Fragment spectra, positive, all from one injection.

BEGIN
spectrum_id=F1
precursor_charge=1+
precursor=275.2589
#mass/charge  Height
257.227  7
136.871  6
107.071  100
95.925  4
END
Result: Best ion formula, uncertain: C16H35O3+. Estimated probability 0.83. Retention 8.2 min.
Annotated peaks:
m/z 107.071 C4H11O3+
Candidates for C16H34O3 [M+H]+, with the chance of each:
2-(2-dodecoxyethoxy)ethanol, CCCCCCCCCCCCOCCOCCO (0.27)
none of these (0.73)

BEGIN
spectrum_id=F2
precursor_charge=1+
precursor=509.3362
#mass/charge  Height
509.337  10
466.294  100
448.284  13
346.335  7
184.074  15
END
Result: Ranked ion formulas (unconfirmed): C24H50N2O7P+ (89% of fragment height). Retention 8.2 min.

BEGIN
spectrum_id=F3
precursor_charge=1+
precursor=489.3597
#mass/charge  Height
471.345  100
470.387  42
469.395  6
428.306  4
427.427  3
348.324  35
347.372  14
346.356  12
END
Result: The ion is C30H49O5+. This scan alone may not settle the call. Retention 8.1 min.

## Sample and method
Organism or sample type: Homo sapiens
Mass spectrometer: LTQ Orbitrap Velos
Treatment: mock infection
Material: cells
Strain: HEK293T-ACE2
Time: 24 h
Project: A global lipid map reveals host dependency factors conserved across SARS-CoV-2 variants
